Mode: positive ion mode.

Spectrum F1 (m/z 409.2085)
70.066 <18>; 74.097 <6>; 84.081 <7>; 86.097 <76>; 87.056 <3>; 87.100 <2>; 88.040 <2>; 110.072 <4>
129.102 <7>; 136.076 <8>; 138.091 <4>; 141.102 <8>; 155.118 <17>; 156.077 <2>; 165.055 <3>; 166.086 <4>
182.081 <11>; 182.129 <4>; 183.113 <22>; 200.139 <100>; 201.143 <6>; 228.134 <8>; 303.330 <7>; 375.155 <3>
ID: Tentatively Asn-Ile-Tyr, CCC(C)C(NC(=O)C(N)CC(N)=O)C(=O)NC(Cc1ccc(O)cc1)C(=O)O or a related isomer (C19H28N4O6, [M+H]+). RT 7.3 min.
Ranked candidates for C19H28N4O6 [M+H]+: Asn-Ile-Tyr, CCC(C)C(NC(=O)C(N)CC(N)=O)C(=O)NC(Cc1ccc(O)cc1)C(=O)O: 0.18 | Asn-Leu-Tyr, CC(C)CC(NC(=O)C(N)CC(N)=O)C(=O)NC(Cc1ccc(O)cc1)C(=O)O: 0.04 | Ile-Asn-Tyr, CCC(C)C(N)C(=O)NC(CC(N)=O)C(=O)NC(Cc1ccc(O)cc1)C(=O)O: 0.04 | not listed: 0.74
Annotated peaks: 228.134 C10H18N3O3+ | 200.139 C9H18N3O2+ | 183.113 C9H15N2O2+ | 182.081 C9H12NO3+ | 166.086 C9H12NO2+ | 155.118 C8H15N2O+ | 141.102 C7H13N2O+ | 138.091 C8H12NO+ | 136.076 C8H10NO+ | 129.102 C6H13N2O+ | 86.097 C5H12N+ | 84.081 C5H10N+ | 74.097 C4H12N+ | 70.066 C4H8N+

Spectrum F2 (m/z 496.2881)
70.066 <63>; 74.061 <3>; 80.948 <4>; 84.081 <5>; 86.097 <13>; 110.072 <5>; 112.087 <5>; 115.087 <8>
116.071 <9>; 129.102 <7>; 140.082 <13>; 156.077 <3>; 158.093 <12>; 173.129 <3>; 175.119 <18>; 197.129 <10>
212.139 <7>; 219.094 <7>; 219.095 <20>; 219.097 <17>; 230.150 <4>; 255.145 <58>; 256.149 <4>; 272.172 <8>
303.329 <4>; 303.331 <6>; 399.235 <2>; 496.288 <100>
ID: Ion formula probably C22H38N7O6+. RT 7.3 min.
Annotated peaks: 496.288 C22H38N7O6+ precursor | 272.172 C11H22N5O3+ | 255.145 C11H19N4O3+ | 230.150 C10H20N3O3+ | 219.097 C8H15N2O5+ | 212.139 C10H18N3O2+ | 197.129 C10H17N2O2+ | 175.119 C6H15N4O2+ | 173.129 C8H17N2O2+ | 158.093 C6H12N3O2+ | 156.077 C6H10N3O2+ | 140.082 C6H10N3O+ | 129.102 C6H13N2O+ | 116.071 C5H10NO2+ | 115.087 C5H11N2O+ | 112.087 C5H10N3+ | 110.072 C5H8N3+ | 86.097 C5H12N+ | 84.081 C5H10N+ | 74.061 C3H8NO+ | 70.066 C4H8N+

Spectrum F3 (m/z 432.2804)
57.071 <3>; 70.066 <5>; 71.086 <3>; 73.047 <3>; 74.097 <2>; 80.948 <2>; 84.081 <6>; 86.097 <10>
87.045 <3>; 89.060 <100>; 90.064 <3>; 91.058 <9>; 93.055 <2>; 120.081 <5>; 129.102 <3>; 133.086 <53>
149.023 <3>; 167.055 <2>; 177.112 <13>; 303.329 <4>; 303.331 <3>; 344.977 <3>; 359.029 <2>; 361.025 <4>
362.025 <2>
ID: Likely Nonaethylene glycol, OCCOCCOCCOCCOCCOCCOCCOCCOCCO (C18H38O10, [M+NH4]+). Likely class: Organooxygen compounds. RT 8.0 min.
Ranked candidates for C18H38O10 [M+NH4]+: Nonaethylene glycol, OCCOCCOCCOCCOCCOCCOCCOCCOCCO: 0.83 | not listed: 0.17
Annotated peaks: 177.112 C8H17O4+ | 133.086 C6H13O3+ | 89.060 C4H9O2+

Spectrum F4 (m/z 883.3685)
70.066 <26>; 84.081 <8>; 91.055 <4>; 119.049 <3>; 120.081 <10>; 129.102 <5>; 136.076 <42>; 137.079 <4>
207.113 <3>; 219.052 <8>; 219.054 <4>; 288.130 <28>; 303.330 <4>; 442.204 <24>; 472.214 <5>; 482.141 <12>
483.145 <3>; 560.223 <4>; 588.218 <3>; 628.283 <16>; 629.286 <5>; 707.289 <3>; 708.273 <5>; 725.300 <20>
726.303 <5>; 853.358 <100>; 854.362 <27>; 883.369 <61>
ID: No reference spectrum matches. No formula scored well. Neutral losses: CH2O to 853.358. Fragments with one fitting formula: 136.076 C8H10NO+, 129.102 C6H13N2O+, 120.081 C8H10N+, 84.081 C5H10N+. Commonly read as 136.076 (tyrosine immonium), though other structures fit. RT 9.7 min.

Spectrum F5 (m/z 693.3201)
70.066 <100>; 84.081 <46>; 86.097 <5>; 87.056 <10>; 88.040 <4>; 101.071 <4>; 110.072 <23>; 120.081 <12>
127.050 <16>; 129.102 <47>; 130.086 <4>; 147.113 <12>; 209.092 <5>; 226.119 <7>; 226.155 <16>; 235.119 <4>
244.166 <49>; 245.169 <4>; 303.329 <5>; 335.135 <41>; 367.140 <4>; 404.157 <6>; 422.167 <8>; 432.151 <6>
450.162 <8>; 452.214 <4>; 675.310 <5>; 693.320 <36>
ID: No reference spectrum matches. No formula scored well. Fragments with one fitting formula: 147.113 C6H15N2O2+, 129.102 C6H13N2O+, 127.050 C5H7N2O2+, 120.081 C8H10N+, 110.072 C5H8N3+, 87.056 C3H7N2O+, 84.081 C5H10N+. Commonly read as 110.072 (histidine immonium), 84.081 (lysine or pipecolate immonium), though other structures fit. RT 9.8 min.

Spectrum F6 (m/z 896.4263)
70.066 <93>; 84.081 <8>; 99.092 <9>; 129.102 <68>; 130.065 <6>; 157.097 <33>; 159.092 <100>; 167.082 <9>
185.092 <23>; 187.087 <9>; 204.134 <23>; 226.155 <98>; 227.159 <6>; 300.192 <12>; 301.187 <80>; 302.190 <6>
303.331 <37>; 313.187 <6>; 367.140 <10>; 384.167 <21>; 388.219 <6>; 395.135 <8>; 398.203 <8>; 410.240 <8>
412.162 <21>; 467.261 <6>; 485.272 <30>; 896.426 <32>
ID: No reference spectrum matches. No formula scored well. Fragments with one fitting formula: 167.082 C8H11N2O2+, 159.092 C10H11N2+, 157.097 C7H13N2O2+, 130.065 C9H8N+, 129.102 C6H13N2O+, 99.092 C5H11N2+, 84.081 C5H10N+. Commonly read as 159.092 (tryptophan immonium), though other structures fit. RT 9.9 min.

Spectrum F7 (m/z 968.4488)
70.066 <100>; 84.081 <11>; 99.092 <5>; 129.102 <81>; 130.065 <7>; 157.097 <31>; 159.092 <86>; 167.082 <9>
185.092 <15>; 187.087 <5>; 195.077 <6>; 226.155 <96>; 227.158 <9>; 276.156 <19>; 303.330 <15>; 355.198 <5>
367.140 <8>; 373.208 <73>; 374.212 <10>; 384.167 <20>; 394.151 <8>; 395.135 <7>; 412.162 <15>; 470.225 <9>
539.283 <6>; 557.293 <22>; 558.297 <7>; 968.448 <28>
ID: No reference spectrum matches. No formula scored well. Fragments with one fitting formula: 167.082 C8H11N2O2+, 159.092 C10H11N2+, 157.097 C7H13N2O2+, 130.065 C9H8N+, 129.102 C6H13N2O+, 99.092 C5H11N2+, 84.081 C5H10N+. Commonly read as 159.092 (tryptophan immonium), though other structures fit. RT 10.0 min.

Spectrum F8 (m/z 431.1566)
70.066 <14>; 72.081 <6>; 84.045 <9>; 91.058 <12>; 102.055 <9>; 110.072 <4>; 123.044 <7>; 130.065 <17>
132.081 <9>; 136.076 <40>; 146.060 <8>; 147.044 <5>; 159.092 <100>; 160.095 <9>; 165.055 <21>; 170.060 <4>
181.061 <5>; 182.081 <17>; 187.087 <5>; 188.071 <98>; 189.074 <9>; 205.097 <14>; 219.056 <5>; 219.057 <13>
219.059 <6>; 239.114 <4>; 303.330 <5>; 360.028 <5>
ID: Likely formula C20H22N4O7 ([M+H]+, ion C20H23N4O7+). A better scan would help confirm this. RT 10.2 min.
Ranked candidates: O=C(O)CC(NC(=O)C1CCC(=O)N1)C(=O)NC(Cc1c[nH]c2ccccc12)C(=O)O as [M+H]+ (in silico): 0.15 | NC(CCC(=O)O)C(=O)NC(CC(=O)O)C(=O)NC(Cc1c[nH]c2ccccc12)C(=O)O as [M+H-H2O]+: 0.05 | not listed: 0.80
Annotated peaks: 239.114 C10H15N4O3+ | 205.097 C11H13N2O2+ | 188.071 C11H10NO2+ | 187.087 C11H11N2O+ | 182.081 C9H12NO3+ | 181.061 C8H9N2O3+ | 170.060 C11H8NO+ | 165.055 C9H9O3+ | 159.092 C10H11N2+ | 147.044 C9H7O2+ | 146.060 C9H8NO+ | 136.076 C8H10NO+ | 132.081 C9H10N+ | 130.065 C9H8N+ | 123.044 C7H7O2+ | 110.072 C5H8N3+ | 102.055 C4H8NO2+ | 84.045 C4H6NO+ | 72.081 C4H10N+ | 70.066 C4H8N+

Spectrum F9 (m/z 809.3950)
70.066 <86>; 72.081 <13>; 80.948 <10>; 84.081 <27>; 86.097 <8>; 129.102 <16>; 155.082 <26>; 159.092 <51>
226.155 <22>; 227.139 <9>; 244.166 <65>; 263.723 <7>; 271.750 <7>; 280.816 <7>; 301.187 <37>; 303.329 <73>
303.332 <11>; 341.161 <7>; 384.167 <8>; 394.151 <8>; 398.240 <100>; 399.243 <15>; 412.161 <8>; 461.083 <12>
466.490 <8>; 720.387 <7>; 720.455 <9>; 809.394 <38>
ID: Likely formula C38H52N10O10 ([M+H]+, ion C38H53N10O10+). A better scan would help confirm this. RT 10.2 min.
Ranked candidates for C38H52N10O10 [M+H]+: NCCCCC(NC(=O)C1CCCN1C(=O)CNC(=O)C1CCCN1C(=O)C(Cc1c[nH]c2ccccc12)NC(=O)C(CC(N)=O)NC(=O)C1CCC(=O)N1)C(=O)O (in silico): 0.10 | not listed: 0.90
Annotated peaks: 809.394 C38H53N10O10+ precursor | 341.161 C18H21N4O3+ | 301.187 C13H25N4O4+ | 244.166 C11H22N3O3+ | 227.139 C11H19N2O3+ | 226.155 C11H20N3O2+ | 159.092 C10H11N2+ | 155.082 C7H11N2O2+ | 129.102 C6H13N2O+ | 86.097 C5H12N+ | 84.081 C5H10N+ | 72.081 C4H10N+ | 70.066 C4H8N+

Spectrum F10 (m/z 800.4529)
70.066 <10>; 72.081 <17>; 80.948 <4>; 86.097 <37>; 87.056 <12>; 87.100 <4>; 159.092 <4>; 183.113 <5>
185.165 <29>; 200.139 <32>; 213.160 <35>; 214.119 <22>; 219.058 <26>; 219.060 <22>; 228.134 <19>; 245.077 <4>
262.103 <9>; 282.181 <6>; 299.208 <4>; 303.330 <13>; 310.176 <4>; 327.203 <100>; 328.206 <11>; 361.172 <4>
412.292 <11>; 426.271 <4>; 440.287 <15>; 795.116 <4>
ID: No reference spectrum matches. No formula scored well. Fragments with one fitting formula: 87.056 C3H7N2O+, 86.097 C5H12N+. Commonly read as 86.097 (leucine or isoleucine immonium), though other structures fit. RT 10.3 min.

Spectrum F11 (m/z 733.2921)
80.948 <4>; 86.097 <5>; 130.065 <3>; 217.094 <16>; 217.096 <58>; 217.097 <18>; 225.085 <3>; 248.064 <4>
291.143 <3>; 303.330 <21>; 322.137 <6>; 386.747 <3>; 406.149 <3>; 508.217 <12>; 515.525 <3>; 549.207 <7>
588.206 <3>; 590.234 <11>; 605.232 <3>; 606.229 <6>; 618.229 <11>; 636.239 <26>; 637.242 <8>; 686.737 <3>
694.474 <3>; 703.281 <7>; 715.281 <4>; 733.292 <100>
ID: Likely formula C33H42N8O10 ([M+Na]+, ion C33H42N8NaO10+). A better scan would help confirm this. RT 12.3 min.
Ranked candidates for C33H42N8O10 [M+Na]+: NC(=O)CC(NC(=O)C1CCC(=O)N1)C(=O)NC(Cc1c[nH]c2ccccc12)C(=O)N1CCCC1C(=O)NC(CO)C(=O)N1CCCC1C(=O)O (in silico): 0.13 | not listed: 0.87
Annotated peaks: 733.292 C33H42N8NaO10+ precursor | 715.281 C33H40N8NaO9+ loss of H2O | 703.281 C32H40N8NaO9+ loss of CH2O | 636.239 C28H35N7NaO9+ loss of C5H7NO | 618.229 C28H33N7NaO8+ | 606.229 C27H33N7NaO8+ | 590.234 C27H33N7NaO7+ | 322.137 C13H21N3NaO5+ | 291.143 C12H20N4NaO3+ | 248.064 C9H11N3NaO4+ | 217.097 C12H13N2O2+ | 130.065 C9H8N+ | 86.097 C5H12N+

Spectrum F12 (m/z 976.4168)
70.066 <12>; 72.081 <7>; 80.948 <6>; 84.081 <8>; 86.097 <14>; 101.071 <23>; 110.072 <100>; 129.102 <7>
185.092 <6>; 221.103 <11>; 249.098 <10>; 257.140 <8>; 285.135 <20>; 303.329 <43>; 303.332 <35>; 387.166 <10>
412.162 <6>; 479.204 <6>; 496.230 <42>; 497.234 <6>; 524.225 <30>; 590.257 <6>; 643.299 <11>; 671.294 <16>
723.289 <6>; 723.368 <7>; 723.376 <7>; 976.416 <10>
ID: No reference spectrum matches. No formula scored well. Fragments with one fitting formula: 129.102 C6H13N2O+, 110.072 C5H8N3+, 101.071 C4H9N2O+, 86.097 C5H12N+, 84.081 C5H10N+. Commonly read as 110.072 (histidine immonium), though other structures fit. RT 12.6 min.

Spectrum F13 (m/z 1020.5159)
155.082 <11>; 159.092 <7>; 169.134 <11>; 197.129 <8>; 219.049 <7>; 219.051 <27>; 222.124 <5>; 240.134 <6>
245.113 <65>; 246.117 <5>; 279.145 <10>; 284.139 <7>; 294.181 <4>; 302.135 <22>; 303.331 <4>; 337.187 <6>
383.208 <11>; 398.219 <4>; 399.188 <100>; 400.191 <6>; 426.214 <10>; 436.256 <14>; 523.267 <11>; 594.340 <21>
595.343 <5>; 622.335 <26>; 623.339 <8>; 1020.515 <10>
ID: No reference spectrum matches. No formula scored well. Fragments with one fitting formula: 169.134 C9H17N2O+, 159.092 C10H11N2+, 155.082 C7H11N2O2+. RT 13.2 min.

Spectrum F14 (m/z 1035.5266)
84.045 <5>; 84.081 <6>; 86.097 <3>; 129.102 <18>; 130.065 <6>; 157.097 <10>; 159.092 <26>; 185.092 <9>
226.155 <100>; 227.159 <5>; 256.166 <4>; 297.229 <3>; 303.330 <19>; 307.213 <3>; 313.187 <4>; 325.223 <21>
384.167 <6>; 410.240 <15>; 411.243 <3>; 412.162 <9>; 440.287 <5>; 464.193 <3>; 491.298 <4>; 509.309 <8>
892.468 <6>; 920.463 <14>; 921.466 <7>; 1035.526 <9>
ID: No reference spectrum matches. No formula scored well. Fragments with one fitting formula: 159.092 C10H11N2+, 157.097 C7H13N2O2+, 130.065 C9H8N+, 129.102 C6H13N2O+, 84.081 C5H10N+. Commonly read as 159.092 (tryptophan immonium), though other structures fit. RT 13.4 min.

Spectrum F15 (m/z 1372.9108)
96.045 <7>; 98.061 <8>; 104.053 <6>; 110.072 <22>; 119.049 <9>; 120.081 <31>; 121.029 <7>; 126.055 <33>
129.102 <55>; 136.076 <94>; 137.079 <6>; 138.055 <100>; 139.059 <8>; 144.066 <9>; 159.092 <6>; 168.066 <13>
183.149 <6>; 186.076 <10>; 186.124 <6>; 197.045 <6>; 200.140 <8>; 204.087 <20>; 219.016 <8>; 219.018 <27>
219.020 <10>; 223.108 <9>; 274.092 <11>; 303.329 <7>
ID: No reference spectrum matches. No formula scored well. Fragments with one fitting formula: 168.066 C8H10NO3+, 159.092 C10H11N2+, 144.066 C6H10NO3+, 138.055 C7H8NO2+, 136.076 C8H10NO+, 129.102 C6H13N2O+, 126.055 C6H8NO2+, 120.081 C8H10N+, 110.072 C5H8N3+, 98.061 C5H8NO+, 96.045 C5H6NO+. Commonly read as 136.076 (tyrosine immonium), 120.081 (phenylalanine immonium), 110.072 (histidine immonium), though other structures fit. RT 21.2 min.

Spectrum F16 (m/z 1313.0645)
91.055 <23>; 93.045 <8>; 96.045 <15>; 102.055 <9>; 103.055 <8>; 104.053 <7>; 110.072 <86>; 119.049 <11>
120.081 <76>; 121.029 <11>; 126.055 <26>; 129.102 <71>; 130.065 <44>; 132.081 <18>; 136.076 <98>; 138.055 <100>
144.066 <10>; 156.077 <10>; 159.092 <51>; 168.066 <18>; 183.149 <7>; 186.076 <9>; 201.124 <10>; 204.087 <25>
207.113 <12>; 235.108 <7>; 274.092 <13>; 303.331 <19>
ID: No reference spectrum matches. No formula scored well. Fragments with one fitting formula: 168.066 C8H10NO3+, 159.092 C10H11N2+, 156.077 C6H10N3O2+, 144.066 C6H10NO3+, 138.055 C7H8NO2+, 136.076 C8H10NO+, 132.081 C9H10N+, 130.065 C9H8N+, 129.102 C6H13N2O+, 126.055 C6H8NO2+, 120.081 C8H10N+, 110.072 C5H8N3+, 103.055 C8H7+, 102.055 C4H8NO2+, 96.045 C5H6NO+, 93.045 C5H5N2+, 91.055 C7H7+. Commonly read as 159.092 (tryptophan immonium), 136.076 (tyrosine immonium), 130.065 (indole methylene), though other structures fit. RT 24.6 min.

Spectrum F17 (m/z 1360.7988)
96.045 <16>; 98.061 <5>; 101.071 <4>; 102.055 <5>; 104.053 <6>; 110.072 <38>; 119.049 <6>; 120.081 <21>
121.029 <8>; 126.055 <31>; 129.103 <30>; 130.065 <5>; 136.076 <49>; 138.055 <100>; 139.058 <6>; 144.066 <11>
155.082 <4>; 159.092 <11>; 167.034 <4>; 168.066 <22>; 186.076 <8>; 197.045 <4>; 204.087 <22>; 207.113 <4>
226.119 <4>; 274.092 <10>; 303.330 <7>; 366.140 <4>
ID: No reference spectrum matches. No formula scored well. Fragments with one fitting formula: 168.066 C8H10NO3+, 159.092 C10H11N2+, 144.066 C6H10NO3+, 138.055 C7H8NO2+, 136.076 C8H10NO+, 129.103 C6H13N2O+, 126.055 C6H8NO2+, 120.081 C8H10N+, 110.072 C5H8N3+, 96.045 C5H6NO+. Commonly read as 136.076 (tyrosine immonium), 120.081 (phenylalanine immonium), 110.072 (histidine immonium), though other structures fit. RT 25.1 min.

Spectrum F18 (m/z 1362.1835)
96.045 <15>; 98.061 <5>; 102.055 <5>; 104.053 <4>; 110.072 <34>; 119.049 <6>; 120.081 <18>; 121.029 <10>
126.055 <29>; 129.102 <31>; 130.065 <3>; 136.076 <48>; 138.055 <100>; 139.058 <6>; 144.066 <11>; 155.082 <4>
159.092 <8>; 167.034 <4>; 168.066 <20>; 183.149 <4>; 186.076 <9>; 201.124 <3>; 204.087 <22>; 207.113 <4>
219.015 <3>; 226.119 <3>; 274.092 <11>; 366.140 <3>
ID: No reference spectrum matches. No formula scored well. Fragments with one fitting formula: 168.066 C8H10NO3+, 159.092 C10H11N2+, 144.066 C6H10NO3+, 138.055 C7H8NO2+, 136.076 C8H10NO+, 129.102 C6H13N2O+, 126.055 C6H8NO2+, 120.081 C8H10N+, 110.072 C5H8N3+, 98.061 C5H8NO+, 96.045 C5H6NO+. Commonly read as 136.076 (tyrosine immonium), 120.081 (phenylalanine immonium), 110.072 (histidine immonium), though other structures fit. RT 25.1 min.

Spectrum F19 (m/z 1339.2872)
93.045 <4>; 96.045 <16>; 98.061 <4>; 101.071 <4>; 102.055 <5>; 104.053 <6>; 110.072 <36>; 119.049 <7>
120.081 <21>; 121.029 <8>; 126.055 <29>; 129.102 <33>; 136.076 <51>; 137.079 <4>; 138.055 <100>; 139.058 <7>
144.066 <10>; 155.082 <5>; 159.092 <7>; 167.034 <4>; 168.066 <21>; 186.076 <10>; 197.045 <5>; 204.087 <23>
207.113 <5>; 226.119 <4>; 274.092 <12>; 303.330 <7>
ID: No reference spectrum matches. No formula scored well. Fragments with one fitting formula: 168.066 C8H10NO3+, 159.092 C10H11N2+, 144.066 C6H10NO3+, 138.055 C7H8NO2+, 136.076 C8H10NO+, 129.102 C6H13N2O+, 126.055 C6H8NO2+, 120.081 C8H10N+, 110.072 C5H8N3+, 96.045 C5H6NO+. Commonly read as 136.076 (tyrosine immonium), 120.081 (phenylalanine immonium), 110.072 (histidine immonium), though other structures fit. RT 25.2 min.

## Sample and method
Species: Vipera
MS platform: Q Exactive HF
Preparation in this study: Venom samples analysed native or reduced with TCEP; top-down LC-MS/MS on Q Exactive HF.
Material: venom
Treatment: native (not reduced)
Study: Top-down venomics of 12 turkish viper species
Keywords: Venom, Top-down proteomics, Top-down venomics
